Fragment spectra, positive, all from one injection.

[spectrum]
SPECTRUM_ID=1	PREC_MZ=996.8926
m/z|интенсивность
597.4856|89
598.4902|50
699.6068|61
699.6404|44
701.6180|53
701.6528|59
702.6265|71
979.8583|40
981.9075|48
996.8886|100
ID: The ion is C64H118NO6+. Observed at 10.4 min. CE 20.

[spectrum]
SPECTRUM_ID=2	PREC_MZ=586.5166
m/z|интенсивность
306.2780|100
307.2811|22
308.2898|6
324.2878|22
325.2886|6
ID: Likely formula C38H67NO3 ([M+H]+, ion C38H68NO3+). (p = 0.89). Observed at 4.7 min. CE 20.
Candidates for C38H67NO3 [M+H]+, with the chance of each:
CCCCCC=CCC=CCCCCCCCC(=O)NCCOC(=O)CCCCCCCC=CCC=CCCCCC (in silico), p=0.17
CCCCCC=CCC=CCCCCCCCC(=O)N(CCO)C(=O)CCCCCCCC=CCC=CCCCCC, p=0.14
other, p=0.69
Assigned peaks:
324.2878: C20H38NO2+
306.2780: C20H36NO+

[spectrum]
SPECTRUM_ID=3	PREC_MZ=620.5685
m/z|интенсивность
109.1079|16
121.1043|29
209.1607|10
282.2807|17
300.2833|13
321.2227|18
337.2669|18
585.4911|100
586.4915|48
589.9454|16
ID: Formula: undetermined. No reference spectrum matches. Observed at 4.9 min. CE 20.

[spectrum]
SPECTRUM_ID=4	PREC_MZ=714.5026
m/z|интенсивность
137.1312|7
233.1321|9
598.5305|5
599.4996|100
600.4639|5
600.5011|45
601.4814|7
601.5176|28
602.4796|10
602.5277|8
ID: The ion is C39H73NO8P+. Observed at 6.5 min. CE 20.

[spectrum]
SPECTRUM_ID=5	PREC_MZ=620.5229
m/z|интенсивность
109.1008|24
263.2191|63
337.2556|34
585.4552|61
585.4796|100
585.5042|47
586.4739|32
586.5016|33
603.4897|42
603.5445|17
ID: Fragments with one fitting formula: 109.1008 C8H13+. Formula: undetermined. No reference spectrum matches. Observed at 4.9 min. CE 20.

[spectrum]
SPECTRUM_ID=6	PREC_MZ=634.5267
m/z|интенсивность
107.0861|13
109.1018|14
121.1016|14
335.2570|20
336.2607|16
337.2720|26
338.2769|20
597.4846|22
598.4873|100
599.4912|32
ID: Fragments with one fitting formula: 109.1018 C8H13+, 107.0861 C8H11+. Formula: undetermined. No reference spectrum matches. Observed at 4.8 min. CE 20.

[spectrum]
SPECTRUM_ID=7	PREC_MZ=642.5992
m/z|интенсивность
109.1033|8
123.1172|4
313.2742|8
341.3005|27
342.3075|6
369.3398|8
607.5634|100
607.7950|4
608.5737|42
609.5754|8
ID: Likely formula C39H76O5 ([M+NH4]+, ion C39H80NO5+). Likely class: Glycerolipids. (p = 0.97). Observed at 6.6 min. CE 20.
Assigned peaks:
607.5634: C39H75O4+ (H2O + NH3 lost)
313.2742: C19H37O3+

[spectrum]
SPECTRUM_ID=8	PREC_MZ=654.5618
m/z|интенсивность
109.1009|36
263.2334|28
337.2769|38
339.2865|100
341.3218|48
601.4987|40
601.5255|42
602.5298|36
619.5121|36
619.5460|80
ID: Ion formula probably C39H76NO6+. Observed at 4.7 min. CE 20.

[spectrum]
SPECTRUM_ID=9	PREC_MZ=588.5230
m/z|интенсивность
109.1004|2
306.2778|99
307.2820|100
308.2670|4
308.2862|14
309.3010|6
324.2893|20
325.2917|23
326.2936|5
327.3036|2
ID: Ion formula probably C38H68NO3+. The selected precursor is its M+2 isotope peak. Observed at 4.7 min. CE 20.

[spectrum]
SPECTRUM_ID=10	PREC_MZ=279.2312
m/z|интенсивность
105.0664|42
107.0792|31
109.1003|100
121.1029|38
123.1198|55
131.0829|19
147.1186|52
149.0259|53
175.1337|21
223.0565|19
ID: Ion formula probably C18H31O2+. May be an in-source fragment. Some main peaks are unassigned, so the spectrum may be mixed. Observed at 4.7 min. CE 20.

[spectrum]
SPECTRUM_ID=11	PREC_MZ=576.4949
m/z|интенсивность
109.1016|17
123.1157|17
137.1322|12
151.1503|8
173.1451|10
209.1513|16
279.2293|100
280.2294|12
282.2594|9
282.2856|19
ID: Fragments with one fitting formula: 137.1322 C10H17+, 109.1016 C8H13+. Formula: undetermined. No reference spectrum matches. Observed at 4.7 min. CE 20.

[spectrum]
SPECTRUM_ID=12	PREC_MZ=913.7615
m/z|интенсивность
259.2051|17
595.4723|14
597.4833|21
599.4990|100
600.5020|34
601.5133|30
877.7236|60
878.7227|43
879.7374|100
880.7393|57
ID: The ion is C57H102NO7+. The selected precursor is its M+1 isotope peak. Observed at 6.8 min. CE 20.

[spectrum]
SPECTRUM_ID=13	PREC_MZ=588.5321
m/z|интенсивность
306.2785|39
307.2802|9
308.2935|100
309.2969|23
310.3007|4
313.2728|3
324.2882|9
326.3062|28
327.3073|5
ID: Likely formula C38H69NO3 ([M+H]+, ion C38H70NO3+). (p = 0.83). Observed at 5.0 min. CE 20.
Candidates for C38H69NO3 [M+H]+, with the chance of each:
CCCCCC=CCC=CCCCCCCCC(=O)NCCOC(=O)CCCCCCCC=CCCCCCCCC (in silico), p=0.14
other, p=0.86
Assigned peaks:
326.3062: C20H40NO2+
324.2882: C20H38NO2+
308.2935: C20H38NO+
306.2785: C20H36NO+

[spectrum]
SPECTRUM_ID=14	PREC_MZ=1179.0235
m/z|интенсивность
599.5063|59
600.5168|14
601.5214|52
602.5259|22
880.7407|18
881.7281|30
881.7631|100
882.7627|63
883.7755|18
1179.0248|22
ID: Ion formula probably C75H136NO8+. The call may need more than this one scan. (p = 0.53). Observed at 10.3 min. CE 20.
Assigned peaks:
1179.0248: C75H136NO8+ (precursor)
883.7755: C57H103O6+
882.7627: C57H102O6+•
881.7631: C57H101O6+
881.7281: C56H97O7+
880.7407: C56H98NO6+

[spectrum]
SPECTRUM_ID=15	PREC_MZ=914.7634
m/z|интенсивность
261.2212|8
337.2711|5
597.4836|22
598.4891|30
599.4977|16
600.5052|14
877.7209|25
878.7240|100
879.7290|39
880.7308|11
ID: Ion formula probably C57H102NO7+. Likely class: Glycerolipids. The selected precursor is its M+2 isotope peak. (p = 0.86). Observed at 6.7 min. CE 20.

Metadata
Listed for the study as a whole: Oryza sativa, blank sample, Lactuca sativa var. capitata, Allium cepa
MS platform: Waters Xevo G2 Q-Tof
Sample: tissue: seed; organism: Glycine max
Data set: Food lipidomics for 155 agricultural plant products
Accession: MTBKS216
